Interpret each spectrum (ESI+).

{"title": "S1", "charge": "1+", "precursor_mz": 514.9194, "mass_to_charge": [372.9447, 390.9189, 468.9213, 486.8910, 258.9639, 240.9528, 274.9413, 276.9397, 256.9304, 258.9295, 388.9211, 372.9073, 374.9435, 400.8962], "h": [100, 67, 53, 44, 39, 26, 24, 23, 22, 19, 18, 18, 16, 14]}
Likely inorganic or metal-containing ion. It comes off at 0.6 min.

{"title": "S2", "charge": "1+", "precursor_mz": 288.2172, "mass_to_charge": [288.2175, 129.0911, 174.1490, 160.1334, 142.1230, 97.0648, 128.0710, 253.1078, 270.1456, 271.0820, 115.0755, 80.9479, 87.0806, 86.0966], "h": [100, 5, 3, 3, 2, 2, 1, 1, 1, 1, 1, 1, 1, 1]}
Tentative composition C15H30NO4+. It comes off at 0.8 min.
Fragment ions: 288.2175 C15H30NO4+ precursor; 174.1490 C9H20NO2+ (C6H10O2 lost); 160.1334 C8H18NO2+ (C7H12O2 lost); 142.1230 C8H16NO+ (C7H14O3 lost); 129.0911 C7H13O2+ (C8H17NO2 lost); 128.0710 C6H10NO2+ (C9H20O2 lost); 115.0755 C6H11O2+ (C9H19NO2 lost); 97.0648 C6H9O+ (C9H21NO3 lost); 87.0806 C5H11O+; 86.0966 C5H12N+

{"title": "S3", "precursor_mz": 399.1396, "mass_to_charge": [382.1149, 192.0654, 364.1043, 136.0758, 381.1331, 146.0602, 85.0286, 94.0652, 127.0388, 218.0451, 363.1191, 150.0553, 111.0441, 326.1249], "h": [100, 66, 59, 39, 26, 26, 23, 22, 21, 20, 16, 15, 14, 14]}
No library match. Tentative formulas, best first: C18H27N2O4S2+ (91% of fragment height). Mass differences fit 2 H2O to 363.1191. Low-mass fragments fit 136.0758 C8H10NO+, 127.0388 C6H7O3+, 111.0441 C6H7O2+, 94.0652 C6H8N+, 85.0286 C4H5O2+. It comes off at 1.5 min.

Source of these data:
Source given for the study: environmental samples
MS platform: Q Exactive
Preparation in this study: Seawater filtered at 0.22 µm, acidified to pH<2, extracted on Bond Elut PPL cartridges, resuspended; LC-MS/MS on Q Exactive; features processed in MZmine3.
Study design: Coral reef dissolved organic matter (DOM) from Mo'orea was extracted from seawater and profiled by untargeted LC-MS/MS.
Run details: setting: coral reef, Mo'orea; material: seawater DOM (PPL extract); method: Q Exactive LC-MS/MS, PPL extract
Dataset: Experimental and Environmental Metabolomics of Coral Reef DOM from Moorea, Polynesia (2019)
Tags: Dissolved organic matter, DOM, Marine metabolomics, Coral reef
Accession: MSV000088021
